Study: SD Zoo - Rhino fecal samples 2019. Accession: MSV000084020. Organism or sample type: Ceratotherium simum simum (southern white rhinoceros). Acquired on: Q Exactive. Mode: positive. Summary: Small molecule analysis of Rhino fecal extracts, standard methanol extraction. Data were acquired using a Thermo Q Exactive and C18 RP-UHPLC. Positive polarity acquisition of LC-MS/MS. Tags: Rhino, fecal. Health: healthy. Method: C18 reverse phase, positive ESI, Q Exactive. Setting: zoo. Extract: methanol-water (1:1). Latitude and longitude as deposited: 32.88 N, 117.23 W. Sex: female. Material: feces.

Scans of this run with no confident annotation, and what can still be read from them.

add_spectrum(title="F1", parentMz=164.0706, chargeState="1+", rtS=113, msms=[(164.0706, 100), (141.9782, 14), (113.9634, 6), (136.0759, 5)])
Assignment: Tentative composition C9H10NO2+. A better scan would help confirm this.

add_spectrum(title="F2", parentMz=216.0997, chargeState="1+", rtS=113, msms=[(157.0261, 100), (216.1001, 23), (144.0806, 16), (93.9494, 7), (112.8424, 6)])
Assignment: Tentative composition C11H15NNaO2+. Estimated probability 0.60.
Peak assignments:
- m/z 216.1001 precursor
- m/z 157.0261 C8H6NaO2+ (loss of C3H9N)
- m/z 144.0806 C10H10N+ (loss of CH5NaO2)

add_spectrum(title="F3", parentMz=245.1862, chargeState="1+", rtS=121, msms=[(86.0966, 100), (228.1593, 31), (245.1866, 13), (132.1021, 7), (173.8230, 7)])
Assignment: [M+H]+ of C12H24N2O3; a weak lead is Leucylleucine, CC(C)CC(N)C(=O)NC(CC(C)C)C(=O)O or something close to it. Class: Carboxylic acids and derivatives. Estimated probability 0.52.
Peak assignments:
- m/z 245.1866 precursor
- m/z 228.1593 C12H22NO3+ (loss of NH3)
- m/z 132.1021 C6H14NO2+
- m/z 86.0966 C5H12N+
Possible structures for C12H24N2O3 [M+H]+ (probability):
- Leucylleucine, CC(C)CC(N)C(=O)NC(CC(C)C)C(=O)O (0.36)
- H-Leu-Ile-OH, CCC(C)C(NC(=O)C(N)CC(C)C)C(=O)O (0.05)
- not listed (0.59)

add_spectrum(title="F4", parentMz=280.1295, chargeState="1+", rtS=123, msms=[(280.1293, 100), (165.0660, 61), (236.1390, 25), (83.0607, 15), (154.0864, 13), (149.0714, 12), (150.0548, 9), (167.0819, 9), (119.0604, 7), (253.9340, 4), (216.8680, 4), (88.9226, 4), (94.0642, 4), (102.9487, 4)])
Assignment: Mass differences fit CO2 to 236.1390. Fragments with one fitting formula: 167.0819 C8H11N2O2+, 154.0864 C8H12NO2+, 119.0604 C7H7N2+, 83.0607 C4H7N2+. Candidate ion formulas, none certain: C13H18N3O4+, score 0.37. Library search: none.

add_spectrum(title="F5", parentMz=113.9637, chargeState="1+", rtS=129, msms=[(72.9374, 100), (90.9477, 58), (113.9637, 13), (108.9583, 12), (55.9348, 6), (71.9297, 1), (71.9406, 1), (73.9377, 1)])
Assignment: Probably not a sample metabolite as such: iron adduct ion, FeC2H4NO+. Estimated probability 0.97.

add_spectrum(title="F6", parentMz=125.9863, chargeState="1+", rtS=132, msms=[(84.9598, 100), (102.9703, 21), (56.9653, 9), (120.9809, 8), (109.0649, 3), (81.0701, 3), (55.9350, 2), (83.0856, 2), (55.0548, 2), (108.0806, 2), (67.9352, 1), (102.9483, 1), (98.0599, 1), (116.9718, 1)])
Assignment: Probably not a sample metabolite as such: calcium adduct ion, CaC3H4NO2+. Estimated probability 0.65.

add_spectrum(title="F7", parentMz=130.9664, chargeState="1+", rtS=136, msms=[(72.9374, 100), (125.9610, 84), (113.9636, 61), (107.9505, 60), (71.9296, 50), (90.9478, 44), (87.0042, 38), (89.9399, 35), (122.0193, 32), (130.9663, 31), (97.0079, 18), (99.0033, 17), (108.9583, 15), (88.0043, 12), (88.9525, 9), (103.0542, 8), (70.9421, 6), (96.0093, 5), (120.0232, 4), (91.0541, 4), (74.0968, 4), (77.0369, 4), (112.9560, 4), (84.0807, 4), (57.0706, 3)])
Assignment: Probably not a sample metabolite as such: iron adduct ion, FeC2H5NO2+. Estimated probability 0.97.

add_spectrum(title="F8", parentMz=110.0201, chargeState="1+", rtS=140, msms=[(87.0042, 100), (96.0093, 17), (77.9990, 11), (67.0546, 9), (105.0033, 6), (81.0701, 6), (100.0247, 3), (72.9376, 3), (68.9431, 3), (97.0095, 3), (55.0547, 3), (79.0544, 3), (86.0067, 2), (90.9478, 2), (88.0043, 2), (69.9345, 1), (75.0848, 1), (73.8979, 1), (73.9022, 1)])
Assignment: Probably not a sample metabolite as such: magnesium adduct ion, MgC2H4N3O+. A better scan would help confirm this. Estimated probability 0.90.

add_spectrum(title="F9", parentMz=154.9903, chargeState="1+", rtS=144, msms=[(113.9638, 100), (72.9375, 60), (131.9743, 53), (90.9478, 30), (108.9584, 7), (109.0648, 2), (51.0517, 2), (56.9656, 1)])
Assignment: Reads as inorganic or metal-containing ion. Estimated probability 0.80.

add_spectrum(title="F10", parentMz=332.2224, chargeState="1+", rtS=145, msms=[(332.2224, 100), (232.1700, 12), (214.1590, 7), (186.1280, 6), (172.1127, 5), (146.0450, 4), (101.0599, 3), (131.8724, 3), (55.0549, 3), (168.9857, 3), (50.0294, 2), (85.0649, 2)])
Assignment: Tentative composition C20H30NO3+. A better scan would help confirm this. Estimated probability 0.80.
Peak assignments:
- m/z 332.2224 precursor
- m/z 232.1700 C15H22NO+
- m/z 214.1590 C15H20N+
- m/z 186.1280 C13H16N+
- m/z 172.1127 C12H14N+
- m/z 101.0599 C5H9O2+
- m/z 85.0649 C5H9O+
- m/z 55.0549 C4H7+

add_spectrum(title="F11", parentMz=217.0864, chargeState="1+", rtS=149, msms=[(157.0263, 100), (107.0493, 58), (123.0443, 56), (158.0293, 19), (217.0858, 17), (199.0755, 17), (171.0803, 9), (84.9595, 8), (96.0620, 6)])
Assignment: Tentative composition C13H13O3+. Estimated probability 0.66.
Peak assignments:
- m/z 217.0858 precursor
- m/z 199.0755 C13H11O2+ (loss of H2O)
- m/z 171.0803 C12H11O+ (loss of CH2O2)
- m/z 123.0443 C7H7O2+ (loss of C6H6O)
- m/z 107.0493 C7H7O+

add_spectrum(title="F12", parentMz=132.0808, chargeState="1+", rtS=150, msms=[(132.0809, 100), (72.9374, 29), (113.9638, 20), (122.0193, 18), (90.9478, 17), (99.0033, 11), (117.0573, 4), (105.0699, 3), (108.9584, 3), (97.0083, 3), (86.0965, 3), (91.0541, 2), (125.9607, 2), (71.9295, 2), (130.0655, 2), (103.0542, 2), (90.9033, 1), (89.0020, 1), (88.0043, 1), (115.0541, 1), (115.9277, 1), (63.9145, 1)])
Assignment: Tentative composition C9H10N+.

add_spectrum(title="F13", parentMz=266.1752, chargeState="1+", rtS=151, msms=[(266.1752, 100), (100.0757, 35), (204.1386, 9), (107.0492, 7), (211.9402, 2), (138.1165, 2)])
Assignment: Likely formula C15H23NO3 ([M+H]+, ion C15H24NO3+). Estimated probability 0.89.
Peak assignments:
- m/z 266.1752 precursor
- m/z 204.1386 C13H18NO+ (loss of C2H6O2)
- m/z 107.0492 C7H7O+
- m/z 100.0757 C5H10NO+

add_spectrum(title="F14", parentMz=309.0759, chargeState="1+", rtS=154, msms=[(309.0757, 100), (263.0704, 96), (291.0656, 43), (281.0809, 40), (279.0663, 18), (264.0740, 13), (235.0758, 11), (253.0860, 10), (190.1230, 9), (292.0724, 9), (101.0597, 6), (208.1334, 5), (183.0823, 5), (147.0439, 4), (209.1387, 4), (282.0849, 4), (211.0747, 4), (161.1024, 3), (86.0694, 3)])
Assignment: Likely formula C18H12O5 ([M+H]+, ion C18H13O5+). Estimated probability 0.76.
Peak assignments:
- m/z 309.0757 precursor
- m/z 291.0656 C18H11O4+ (loss of H2O)
- m/z 281.0809 C17H13O4+ (loss of CO)
- m/z 279.0663 C17H11O4+ (loss of CH2O)
- m/z 263.0704 C17H11O3+ (loss of CH2O2)
- m/z 253.0860 C16H13O3+ (loss of C2O2)
- m/z 235.0758 C16H11O2+ (loss of C2H2O3)
- m/z 211.0747 C14H11O2+ (loss of C4H2O3)
- m/z 147.0439 C9H7O2+
Possible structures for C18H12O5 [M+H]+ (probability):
- 4,9,11-trihydroxy-2-methyl-11H-benzo[b]fluorene-5,10-dione, Cc1cc(O)c2c(c1)C(O)C1=C2C(=O)c2cccc(O)c2C1=O (0.06)
- Lagumycin B, Cc1cc(O)c2c(c1)COC1=C2C(=O)c2cccc(O)c2C1=O (0.05)
- not listed (0.89)

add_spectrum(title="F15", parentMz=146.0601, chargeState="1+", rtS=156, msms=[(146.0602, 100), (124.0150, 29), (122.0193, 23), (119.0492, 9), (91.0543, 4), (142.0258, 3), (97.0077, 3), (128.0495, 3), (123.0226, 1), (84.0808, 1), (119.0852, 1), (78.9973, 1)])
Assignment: Composition C9H8NO+; not identified further.

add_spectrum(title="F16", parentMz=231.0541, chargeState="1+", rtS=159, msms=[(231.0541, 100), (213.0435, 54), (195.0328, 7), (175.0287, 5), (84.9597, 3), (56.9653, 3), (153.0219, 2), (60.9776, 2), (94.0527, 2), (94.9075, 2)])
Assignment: Reads as metal adduct ion. Estimated probability 0.95.
